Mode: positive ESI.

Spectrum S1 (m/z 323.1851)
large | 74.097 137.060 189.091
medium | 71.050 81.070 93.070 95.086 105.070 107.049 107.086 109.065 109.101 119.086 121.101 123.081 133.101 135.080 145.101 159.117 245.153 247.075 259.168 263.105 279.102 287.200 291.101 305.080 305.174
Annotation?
Likely formula C18H26O5 ([M+H]+, ion C18H27O5+). RT 5.2 min.
Annotated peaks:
- 245.153 C16H21O2+ loss of C2H6O3
- 189.091 C12H13O2+
- 137.060 C8H9O2+
- 135.080 C9H11O+
- 123.081 C8H11O+
- 119.086 C9H11+
- 109.101 C8H13+
- 109.065 C7H9O+
- 107.086 C8H11+
- 107.049 C7H7O+
- 105.070 C8H9+
- 95.086 C7H11+
- 93.070 C7H9+
- 81.070 C6H9+
- 71.050 C4H7O+

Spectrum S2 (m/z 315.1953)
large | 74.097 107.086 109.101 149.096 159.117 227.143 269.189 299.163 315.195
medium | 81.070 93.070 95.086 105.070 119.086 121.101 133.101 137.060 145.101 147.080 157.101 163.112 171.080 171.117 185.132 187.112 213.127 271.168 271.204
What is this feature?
The ion is C20H27O3+. RT 5.2 min.
Ranked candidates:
- CC(C)c1ccc2c(c1)C(=O)CC1C(C)(C(=O)O)CCCC21C as [M+H]+ 0.14
- CC(C)(O)c1ccc2c(c1)C(O)CC1C(C)(C(=O)O)CCCC21C as [M+H-H2O]+ 0.06
- not listed 0.80
Annotated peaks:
- 315.195 C20H27O3+ precursor
- 227.143 C16H19O+ loss of C4H8O2
- 213.127 C15H17O+
- 187.112 C13H15O+
- 185.132 C14H17+
- 171.080 C12H11O+
- 163.112 C11H15O+
- 137.060 C8H9O2+
- 119.086 C9H11+
- 109.101 C8H13+
- 107.086 C8H11+
- 105.070 C8H9+
- 95.086 C7H11+
- 93.070 C7H9+
- 81.070 C6H9+

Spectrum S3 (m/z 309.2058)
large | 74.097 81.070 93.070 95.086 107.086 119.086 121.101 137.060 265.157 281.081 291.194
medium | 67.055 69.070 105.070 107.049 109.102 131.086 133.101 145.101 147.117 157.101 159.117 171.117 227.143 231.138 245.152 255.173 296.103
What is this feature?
Likely formula C18H28O4 ([M+H]+, ion C18H29O4+). RT 5.2 min.
Annotated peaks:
- 231.138 C15H19O2+ loss of C3H10O2
- 227.143 C16H19O+ loss of C2H10O3
- 137.060 C8H9O2+
- 119.086 C9H11+
- 109.102 C8H13+
- 107.086 C8H11+
- 107.049 C7H7O+
- 105.070 C8H9+
- 95.086 C7H11+
- 93.070 C7H9+
- 81.070 C6H9+
- 69.070 C5H9+
- 67.055 C5H7+

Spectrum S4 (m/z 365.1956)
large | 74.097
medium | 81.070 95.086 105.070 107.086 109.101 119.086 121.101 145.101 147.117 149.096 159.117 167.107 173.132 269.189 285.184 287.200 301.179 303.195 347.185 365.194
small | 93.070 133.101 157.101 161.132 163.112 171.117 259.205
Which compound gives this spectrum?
The ion is C20H29O6+. RT 5.2 min.
Annotated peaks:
- 365.194 C20H29O6+ precursor
- 347.185 C20H27O5+ loss of H2O
- 301.179 C19H25O3+ loss of CH2O2 + H2O
- 287.200 C19H27O2+ loss of CH2O4
- 285.184 C19H25O2+ loss of CH4O4
- 269.189 C19H25O+ loss of CH4O5
- 259.205 C18H27O+
- 167.107 C10H15O2+
- 163.112 C11H15O+
- 161.132 C12H17+
- 119.086 C9H11+
- 109.101 C8H13+
- 107.086 C8H11+
- 105.070 C8H9+
- 95.086 C7H11+
- 93.070 C7H9+
- 81.070 C6H9+

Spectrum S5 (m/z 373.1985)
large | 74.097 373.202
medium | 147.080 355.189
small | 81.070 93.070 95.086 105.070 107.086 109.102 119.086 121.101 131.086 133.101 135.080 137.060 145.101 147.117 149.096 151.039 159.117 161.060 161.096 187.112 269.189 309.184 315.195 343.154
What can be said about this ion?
Neutral losses: H2O to 355.189, CH2O2 + H2O to 309.184. Small ions: 161.096 C11H13O+, 151.039 C8H7O3+, 137.060 C8H9O2+, 135.080 C9H11O+, 119.086 C9H11+, 109.102 C8H13+, 107.086 C8H11+, 105.070 C8H9+, 95.086 C7H11+, 93.070 C7H9+. RT 5.2 min.

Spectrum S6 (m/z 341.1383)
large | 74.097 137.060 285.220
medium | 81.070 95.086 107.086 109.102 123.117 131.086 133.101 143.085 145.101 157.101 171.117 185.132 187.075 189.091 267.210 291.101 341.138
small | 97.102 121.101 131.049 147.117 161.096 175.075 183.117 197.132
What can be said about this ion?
Tentative composition C20H21O5+. RT 5.2 min.
Annotated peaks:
- 341.138 C20H21O5+ precursor
- 197.132 C15H17+
- 189.091 C12H13O2+
- 187.075 C12H11O2+
- 185.132 C14H17+
- 183.117 C14H15+
- 175.075 C11H11O2+
- 161.096 C11H13O+
- 143.085 C11H11+
- 137.060 C8H9O2+
- 131.049 C9H7O+
- 123.117 C9H15+
- 109.102 C8H13+
- 107.086 C8H11+
- 97.102 C7H13+
- 95.086 C7H11+
- 81.070 C6H9+

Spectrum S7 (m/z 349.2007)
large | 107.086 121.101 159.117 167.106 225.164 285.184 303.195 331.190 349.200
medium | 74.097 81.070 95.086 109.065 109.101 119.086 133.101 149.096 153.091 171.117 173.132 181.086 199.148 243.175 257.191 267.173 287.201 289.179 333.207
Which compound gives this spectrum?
Likely formula C20H28O5 ([M+H]+, ion C20H29O5+). RT 5.2 min.
Annotated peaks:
- 349.200 C20H29O5+ precursor
- 331.190 C20H27O4+ loss of H2O
- 289.179 C18H25O3+ loss of C2H4O2
- 287.201 C19H27O2+ loss of CH2O3
- 285.184 C19H25O2+ loss of CH2O2 + H2O
- 257.191 C18H25O+ loss of C2H4O4
- 243.175 C17H23O+
- 225.164 C17H21+
- 199.148 C15H19+
- 181.086 C10H13O3+
- 167.106 C10H15O2+
- 153.091 C9H13O2+
- 119.086 C9H11+
- 109.101 C8H13+
- 109.065 C7H9O+
- 107.086 C8H11+
- 95.086 C7H11+
- 81.070 C6H9+

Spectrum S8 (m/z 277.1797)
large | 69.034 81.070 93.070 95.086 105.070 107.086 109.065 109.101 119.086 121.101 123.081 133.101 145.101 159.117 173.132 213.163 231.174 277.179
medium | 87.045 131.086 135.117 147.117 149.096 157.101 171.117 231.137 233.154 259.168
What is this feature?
Likely formula C17H24O3 ([M+H]+, ion C17H25O3+). RT 5.3 min.
Ranked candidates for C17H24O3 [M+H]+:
- 13-Keto-8(14)-Podocarpen-18-oic acid, CC1(C(=O)O)CCCC2(C)C3CCC(=O)C=C3CCC12 0.37
- not listed 0.63
Annotated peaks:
- 277.179 C17H25O3+ precursor
- 233.154 C15H21O2+ loss of C2H4O
- 231.174 C16H23O+ loss of CH2O2
- 231.137 C15H19O2+ loss of C2H6O
- 213.163 C16H21+ loss of CH2O2 + H2O
- 123.081 C8H11O+
- 119.086 C9H11+
- 109.101 C8H13+
- 109.065 C7H9O+
- 107.086 C8H11+
- 105.070 C8H9+
- 95.086 C7H11+
- 93.070 C7H9+
- 87.045 C4H7O2+
- 81.070 C6H9+
- 69.034 C4H5O+

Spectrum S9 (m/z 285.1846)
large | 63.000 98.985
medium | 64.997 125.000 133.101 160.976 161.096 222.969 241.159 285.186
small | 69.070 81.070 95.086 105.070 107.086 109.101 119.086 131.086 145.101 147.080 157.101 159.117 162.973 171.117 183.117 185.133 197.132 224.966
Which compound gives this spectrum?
Tentative composition C19H25O2+. Much of the strong signal is not assigned to this ion. RT 5.3 min.

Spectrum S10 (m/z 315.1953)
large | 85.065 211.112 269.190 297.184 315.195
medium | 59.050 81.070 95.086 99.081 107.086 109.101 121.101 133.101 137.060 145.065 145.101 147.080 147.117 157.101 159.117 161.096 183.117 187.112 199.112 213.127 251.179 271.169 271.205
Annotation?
The ion is C20H27O3+. RT 5.3 min.
Annotated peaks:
- 315.195 C20H27O3+ precursor
- 271.205 C19H27O+ loss of CO2
- 271.169 C18H23O2+ loss of C2H4O
- 269.190 C19H25O+ loss of CH2O2
- 251.179 C19H23+ loss of CH2O2 + H2O
- 213.127 C15H17O+
- 211.112 C15H15O+
- 199.112 C14H15O+
- 187.112 C13H15O+
- 183.117 C14H15+
- 161.096 C11H13O+
- 145.065 C10H9O+
- 137.060 C8H9O2+
- 109.101 C8H13+
- 107.086 C8H11+
- 99.081 C6H11O+
- 95.086 C7H11+
- 85.065 C5H9O+
- 81.070 C6H9+
- 59.050 C3H7O+

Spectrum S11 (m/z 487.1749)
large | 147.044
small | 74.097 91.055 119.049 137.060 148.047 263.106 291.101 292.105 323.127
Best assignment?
Likely formula C29H26O7 ([M+H]+, ion C29H27O7+). RT 5.3 min.
Annotated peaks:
- 323.127 C20H19O4+
- 291.101 C19H15O3+
- 147.044 C9H7O2+
- 137.060 C8H9O2+
- 119.049 C8H7O+

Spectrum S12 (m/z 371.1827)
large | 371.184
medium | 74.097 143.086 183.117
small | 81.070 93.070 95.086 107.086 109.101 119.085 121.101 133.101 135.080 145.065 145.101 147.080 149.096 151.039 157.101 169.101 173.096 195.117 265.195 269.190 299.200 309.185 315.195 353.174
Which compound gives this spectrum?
Likely formula C20H28O5 ([M+Na]+, ion C20H28NaO5+). RT 5.3 min.
Annotated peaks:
- 371.184 C20H28NaO5+ precursor
- 269.190 C19H25O+
- 195.117 C15H15+
- 183.117 C14H15+
- 173.096 C12H13O+
- 169.101 C13H13+
- 151.039 C8H7O3+
- 145.065 C10H9O+
- 143.086 C11H11+
- 135.080 C9H11O+
- 119.085 C9H11+
- 109.101 C8H13+
- 107.086 C8H11+
- 95.086 C7H11+
- 93.070 C7H9+
- 81.070 C6H9+

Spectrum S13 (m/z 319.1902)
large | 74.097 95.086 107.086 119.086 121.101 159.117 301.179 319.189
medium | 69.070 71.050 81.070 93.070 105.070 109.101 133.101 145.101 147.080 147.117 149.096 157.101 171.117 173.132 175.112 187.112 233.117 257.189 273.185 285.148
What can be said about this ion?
The ion is C19H27O4+. RT 5.3 min.
Annotated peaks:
- 319.189 C19H27O4+ precursor
- 301.179 C19H25O3+ loss of H2O
- 285.148 C18H21O3+ loss of CH6O
- 273.185 C18H25O2+ loss of CH2O2
- 257.189 C18H25O+ loss of CH2O3
- 233.117 C14H17O3+ loss of C5H10O
- 187.112 C13H15O+
- 175.112 C12H15O+
- 119.086 C9H11+
- 109.101 C8H13+
- 107.086 C8H11+
- 105.070 C8H9+
- 95.086 C7H11+
- 93.070 C7H9+
- 81.070 C6H9+
- 71.050 C4H7O+
- 69.070 C5H9+

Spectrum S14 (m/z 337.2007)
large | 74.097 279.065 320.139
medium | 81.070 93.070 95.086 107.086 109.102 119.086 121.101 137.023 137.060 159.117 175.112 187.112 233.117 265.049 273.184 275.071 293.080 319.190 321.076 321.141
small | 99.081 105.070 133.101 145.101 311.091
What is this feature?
Likely formula C19H28O5 ([M+H]+, ion C19H29O5+). RT 5.3 min.
Annotated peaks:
- 319.190 C19H27O4+ loss of H2O
- 273.184 C18H25O2+ loss of CH2O2 + H2O
- 233.117 C14H17O3+
- 187.112 C13H15O+
- 175.112 C12H15O+
- 137.060 C8H9O2+
- 137.023 C7H5O3+
- 119.086 C9H11+
- 109.102 C8H13+
- 107.086 C8H11+
- 105.070 C8H9+
- 99.081 C6H11O+
- 95.086 C7H11+
- 93.070 C7H9+
- 81.070 C6H9+

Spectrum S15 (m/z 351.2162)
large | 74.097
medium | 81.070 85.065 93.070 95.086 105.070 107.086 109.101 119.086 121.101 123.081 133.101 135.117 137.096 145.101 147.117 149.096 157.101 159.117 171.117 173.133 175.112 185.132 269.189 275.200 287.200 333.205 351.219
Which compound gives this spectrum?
Likely formula C20H30O5 ([M+H]+, ion C20H31O5+). RT 5.3 min.
Annotated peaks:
- 351.219 C20H31O5+ precursor
- 275.200 C18H27O2+ loss of C2H4O3
- 185.132 C14H17+
- 175.112 C12H15O+
- 137.096 C9H13O+
- 123.081 C8H11O+
- 119.086 C9H11+
- 109.101 C8H13+
- 107.086 C8H11+
- 105.070 C8H9+
- 95.086 C7H11+
- 93.070 C7H9+
- 85.065 C5H9O+
- 81.070 C6H9+

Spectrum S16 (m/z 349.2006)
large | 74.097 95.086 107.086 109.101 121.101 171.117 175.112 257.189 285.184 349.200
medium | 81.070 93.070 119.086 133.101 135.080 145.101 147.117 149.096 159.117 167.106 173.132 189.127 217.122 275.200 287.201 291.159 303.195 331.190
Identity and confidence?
Likely formula C20H28O5 ([M+H]+, ion C20H29O5+). RT 5.3 min.
Annotated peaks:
- 349.200 C20H29O5+ precursor
- 331.190 C20H27O4+ loss of H2O
- 291.159 C17H23O4+ loss of C3H6O
- 287.201 C19H27O2+ loss of CH2O3
- 257.189 C18H25O+ loss of C2H4O4
- 217.122 C14H17O2+
- 189.127 C13H17O+
- 175.112 C12H15O+
- 167.106 C10H15O2+
- 135.080 C9H11O+
- 119.086 C9H11+
- 109.101 C8H13+
- 107.086 C8H11+
- 95.086 C7H11+
- 93.070 C7H9+
- 81.070 C6H9+

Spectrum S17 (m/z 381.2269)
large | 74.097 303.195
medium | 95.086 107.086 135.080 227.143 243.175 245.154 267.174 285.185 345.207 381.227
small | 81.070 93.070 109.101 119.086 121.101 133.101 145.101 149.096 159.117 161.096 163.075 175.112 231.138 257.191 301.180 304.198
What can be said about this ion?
Likely formula C21H32O6 ([M+H]+, ion C21H33O6+). RT 5.4 min.
Annotated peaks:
- 381.227 C21H33O6+ precursor
- 303.195 C19H27O3+ loss of C2H6O3
- 301.180 C19H25O3+ loss of C2H8O3
- 285.185 C19H25O2+ loss of C2H8O4
- 267.174 C19H23O+
- 257.191 C18H25O+
- 245.154 C16H21O2+
- 243.175 C17H23O+
- 231.138 C15H19O2+
- 175.112 C12H15O+
- 163.075 C10H11O2+
- 161.096 C11H13O+
- 135.080 C9H11O+
- 119.086 C9H11+
- 109.101 C8H13+
- 107.086 C8H11+
- 95.086 C7H11+
- 93.070 C7H9+
- 81.070 C6H9+

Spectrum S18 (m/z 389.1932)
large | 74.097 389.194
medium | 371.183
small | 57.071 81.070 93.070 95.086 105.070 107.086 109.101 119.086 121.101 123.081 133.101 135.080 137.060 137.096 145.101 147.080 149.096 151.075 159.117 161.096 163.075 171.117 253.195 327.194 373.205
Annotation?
Likely formula C20H30O6 ([M+Na]+, ion C20H30NaO6+). RT 5.4 min.
Annotated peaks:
- 389.194 C20H30NaO6+ precursor
- 371.183 C20H28NaO5+ loss of H2O
- 327.194 C19H28NaO3+ loss of CH2O3
- 253.195 C19H25+
- 163.075 C10H11O2+
- 161.096 C11H13O+
- 151.075 C9H11O2+
- 137.096 C9H13O+
- 137.060 C8H9O2+
- 135.080 C9H11O+
- 123.081 C8H11O+
- 119.086 C9H11+
- 109.101 C8H13+
- 107.086 C8H11+
- 105.070 C8H9+
- 95.086 C7H11+
- 93.070 C7H9+
- 81.070 C6H9+
- 57.071 C4H9+

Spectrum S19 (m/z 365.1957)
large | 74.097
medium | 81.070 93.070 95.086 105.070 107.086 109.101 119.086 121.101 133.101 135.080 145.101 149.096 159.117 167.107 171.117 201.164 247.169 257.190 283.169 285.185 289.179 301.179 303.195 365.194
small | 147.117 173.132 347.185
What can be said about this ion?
Likely formula C20H28O6 ([M+H]+, ion C20H29O6+). RT 5.4 min.
Annotated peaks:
- 365.194 C20H29O6+ precursor
- 303.195 C19H27O3+ loss of CH2O3
- 301.179 C19H25O3+ loss of CH2O2 + H2O
- 289.179 C18H25O3+ loss of C2H4O3
- 285.185 C19H25O2+ loss of CH4O4
- 283.169 C19H23O2+ loss of CH6O4
- 257.190 C18H25O+
- 247.169 C16H23O2+
- 201.164 C15H21+
- 167.107 C10H15O2+
- 135.080 C9H11O+
- 119.086 C9H11+
- 109.101 C8H13+
- 107.086 C8H11+
- 105.070 C8H9+
- 95.086 C7H11+
- 93.070 C7H9+
- 81.070 C6H9+

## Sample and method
Source given for the study: environmental samples
Acquired on: Q Exactive HF
Preparation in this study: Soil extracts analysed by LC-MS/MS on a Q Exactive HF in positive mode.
Setting: forest
Method: positive mode LC-MS/MS, Q Exactive HF
Material: forest soil
Data set: Tuebingen Forest Soil Meta-Metabolome
